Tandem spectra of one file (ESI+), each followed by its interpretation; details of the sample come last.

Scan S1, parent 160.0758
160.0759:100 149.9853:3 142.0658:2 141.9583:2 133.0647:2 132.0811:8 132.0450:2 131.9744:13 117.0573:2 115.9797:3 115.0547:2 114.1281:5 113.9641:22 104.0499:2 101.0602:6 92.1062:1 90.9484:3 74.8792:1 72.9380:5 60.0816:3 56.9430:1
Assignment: Ion formula C10H10NO+; adduct and structure open. Eluted at 0.4 min.

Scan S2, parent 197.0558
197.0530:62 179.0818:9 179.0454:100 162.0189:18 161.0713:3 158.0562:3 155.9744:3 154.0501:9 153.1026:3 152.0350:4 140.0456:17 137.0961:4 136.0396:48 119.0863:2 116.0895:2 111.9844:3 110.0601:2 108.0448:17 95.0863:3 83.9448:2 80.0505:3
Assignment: Losses from the precursor: H2O to 179.0454, H2O + NH3 to 162.0189. Ranked ion formulas (unconfirmed): C8H9N2O4+ 0.97. If right, neutral C8H8N2O4, [M+H]+. If C8H9N2O4+: fragments: 179.0454 C8H7N2O3+, 154.0501 C7H8NO3+, 136.0396 C7H6NO2+, 108.0448 C6H6NO+. Eluted at 0.7 min.

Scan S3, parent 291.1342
291.1341:100[C15H19N2O4+ precursor] 274.1072:12[C15H16NO4+ (loss of NH3)] 273.1230:30 234.7802:2 227.1184:4[C14H15N2O+ (loss of CH2O2 + H2O)] 218.1047:3[C12H14N2O2+•] 182.0793:3 164.0716:4[C9H10NO2+] 147.8443:3 136.0762:4[C8H10NO+] 120.0812:3[C8H10N+] 110.0605:6[C6H8NO+]
Assignment: Ion formula C15H19N2O4+; adduct and structure open. Eluted at 0.8 min.

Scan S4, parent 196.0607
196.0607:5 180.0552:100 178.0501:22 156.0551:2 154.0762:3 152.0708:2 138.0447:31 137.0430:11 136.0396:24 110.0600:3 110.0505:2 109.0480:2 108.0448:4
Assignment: Ion formula C9H10NO4+; adduct and structure open. Much of the strong signal is not assigned to this ion. Eluted at 1.4 min.

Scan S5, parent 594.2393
442.9088:6 316.1029:51[C13H18NO8+] 298.0925:82[C13H16NO7+] 280.0810:32 262.0710:23[C13H12NO5+] 261.1331:6[C12H21O6+] 244.0597:10 220.0612:14[C11H10NO4+] 208.0604:16[C10H10NO4+] 202.0503:8[C11H8NO3+] 196.0606:43[C9H10NO4+] 185.0811:13[C9H13O4+] 178.0502:31[C9H8NO3+] 166.0504:23[C8H8NO3+] 161.0811:17[C7H13O4+] 160.0392:9[C9H6NO2+] 154.0501:49[C7H8NO3+] 143.0704:100[C7H11O3+] 139.0761:7[C8H11O2+] 128.9984:6 127.0396:15[C6H7O3+] 111.0448:7[C6H7O2+] 103.0395:6[C4H7O3+] 101.0602:44[C5H9O2+] 97.0292:12[C5H5O2+] 87.0450:9[C4H7O2+] 85.0290:58[C4H5O2+] 83.0498:8[C5H7O+] 81.0341:10[C5H5O+] 79.0024:5[CH3O4+] 69.0344:6[C4H5O+] 59.0500:15[C3H7O+] 57.0343:10[C3H5O+]
Assignment: C25H40NO15+; most likely C25H39NO15 as [M+H]+. No structure assigned. Likely class: Benzene and substituted derivatives. Eluted at 2.2 min.

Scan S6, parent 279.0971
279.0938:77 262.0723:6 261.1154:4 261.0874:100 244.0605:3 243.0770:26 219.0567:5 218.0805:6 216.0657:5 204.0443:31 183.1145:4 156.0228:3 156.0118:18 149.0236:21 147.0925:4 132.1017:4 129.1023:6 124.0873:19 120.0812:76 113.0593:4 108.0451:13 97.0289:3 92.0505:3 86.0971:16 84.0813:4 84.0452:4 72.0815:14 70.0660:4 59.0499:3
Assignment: Losses from the precursor: H2O to 261.0874, 2 H2O to 243.0770. By mass alone: 129.1023 C6H13N2O+, 124.0873 C6H10N3+, 120.0812 C8H10N+, 108.0451 C6H6NO+, 86.0971 C5H12N+. Often a marker: 120.0812 (phenylalanine immonium), 86.0971 (leucine or isoleucine immonium); isomers are possible. Eluted at 2.4 min.

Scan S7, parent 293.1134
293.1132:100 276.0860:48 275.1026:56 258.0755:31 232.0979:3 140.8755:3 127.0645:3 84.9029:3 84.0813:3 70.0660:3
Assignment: Losses from the precursor: H2O to 275.1026. By mass alone: 84.0813 C5H10N+. Eluted at 2.5 min.

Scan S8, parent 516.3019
409.8904:7 249.2696:6 177.1124:7[C8H17O4+] 155.0707:16[C8H11O3+] 137.0604:8[C8H9O2+] 133.0859:43[C6H13O3+] 126.9282:5 111.0447:18[C6H7O2+] 99.0448:36[C5H7O2+] 89.0603:100[C4H9O2+] 87.0447:49[C4H7O2+] 83.0499:13[C5H7O+] 73.0293:7[C3H5O2+] 69.0340:12[C4H5O+]
Assignment: Ion formula probably C22H46NO12+. Eluted at 2.7 min.
Candidates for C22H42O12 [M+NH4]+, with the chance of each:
- OCCOCCOCCOCCOC1COC2C(OCCOCCOCCOCCO)COC12, p=0.28
- O=C(CCCCC(=O)OCCOCCOCCOCCO)OCCOCCOCCOCCO, p=0.06
- OCCOCCOCCOCCOCCOC1COC2C(OCCOCCOCCO)COC12 (in silico), p=0.03
- not listed, p=0.63

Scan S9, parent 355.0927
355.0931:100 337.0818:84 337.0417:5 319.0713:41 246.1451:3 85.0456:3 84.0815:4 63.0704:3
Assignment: Losses from the precursor: H2O to 337.0818, 2 H2O to 319.0713. Ranked ion formulas (unconfirmed): C18H15N2O6+ 0.87. If right, neutral C18H14N2O6, [M+H]+. If C18H15N2O6+: fragments: 337.0818 C18H13N2O5+, 319.0713 C18H11N2O4+. Eluted at 2.7 min.

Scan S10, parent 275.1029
275.1030:100[C14H15N2O4+ precursor] 257.0922:79[C14H13N2O3+ (loss of H2O)] 229.0974:46[C13H13N2O2+ (loss of CH2O2)] 142.8895:3
Assignment: C14H15N2O4+; most likely C14H14N2O4 as [M+H]+. No structure assigned. Eluted at 2.8 min.

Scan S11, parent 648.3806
331.9108:7 173.0811:10[C8H13O4+] 155.0712:14[C8H11O3+] 133.0861:50[C6H13O3+] 125.0603:9[C7H9O2+] 111.0451:14[C6H7O2+] 106.1081:6 99.0446:37[C5H7O2+] 89.0603:100[C4H9O2+] 87.0450:32[C4H7O2+] 83.0499:8[C5H7O+] 69.0347:12[C4H5O+]
Assignment: C28H58NO15+; most likely C28H54O15 as [M+NH4]+. No structure assigned. Eluted at 3.0 min.

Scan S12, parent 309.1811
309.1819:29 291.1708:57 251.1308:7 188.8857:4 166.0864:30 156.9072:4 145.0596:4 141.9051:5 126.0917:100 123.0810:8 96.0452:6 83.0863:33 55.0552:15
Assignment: Losses from the precursor: H2O to 291.1708. By mass alone: 126.0917 C7H12NO+, 123.0810 C8H11O+. Eluted at 3.1 min.

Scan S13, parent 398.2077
398.2079:100[C22H28N3O4+ precursor] 381.1808:8[C22H25N2O4+ (loss of NH3)] 363.1700:3 273.1229:9 260.1164:5[C14H16N2O3+•] 259.1076:18[C14H15N2O3+] 241.0976:10[C14H13N2O2+] 201.1017:4 199.0863:4[C12H11N2O+] 162.1643:3 138.0914:10[C8H12NO+] 111.0294:3
Assignment: C22H28N3O4+; most likely C22H27N3O4 as [M+H]+. No structure assigned. Likely class: Tetrapyrroles and derivatives. Eluted at 3.2 min.

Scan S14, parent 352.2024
352.2025:100[C21H26N3O2+ precursor] 335.1771:15[C21H23N2O2+ (loss of NH3)] 308.1900:10[C20H24N2O+•] 307.1825:13 294.0588:4 293.1651:5[C19H21N2O+ (loss of C2H5NO)] 268.1594:5 229.1348:11[C14H17N2O+] 217.1346:4[C13H17N2O+] 216.1268:13[C13H16N2O+•] 215.1187:31[C13H15N2O+] 184.9732:4 174.8498:4 165.1187:4 91.8857:3
Assignment: C21H26N3O2+; most likely C21H25N3O2 as [M+H]+. No structure assigned. Eluted at 3.6 min.

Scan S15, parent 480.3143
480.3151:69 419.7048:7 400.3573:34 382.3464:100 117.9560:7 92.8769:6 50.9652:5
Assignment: Ion formula probably C27H46NO4S+. Eluted at 4.1 min.

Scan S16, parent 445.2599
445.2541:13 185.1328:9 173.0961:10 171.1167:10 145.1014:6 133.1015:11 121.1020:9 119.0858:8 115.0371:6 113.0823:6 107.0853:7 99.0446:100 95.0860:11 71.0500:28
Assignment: By mass alone: 173.0961 C12H13O+, 145.1014 C11H13+, 133.1015 C10H13+, 121.1020 C9H13+, 119.0858 C9H11+, 113.0823 C4H9N4+, 99.0446 C5H7O2+, 95.0860 C7H11+. Ranked ion formulas (unconfirmed): C27H33N4O2+ 0.33. Eluted at 4.2 min.

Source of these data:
Source: Homo sapiens
MS platform: Q Exactive
Preparation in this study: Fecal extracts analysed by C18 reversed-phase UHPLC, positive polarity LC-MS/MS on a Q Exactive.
Time: day 05
Method: C18 RP-UHPLC, positive LC-MS/MS, Q Exactive
Material: feces
Dataset: SEED - Hyperbaric Follow-Up Nov 2020
Tags: human, fecal
Repository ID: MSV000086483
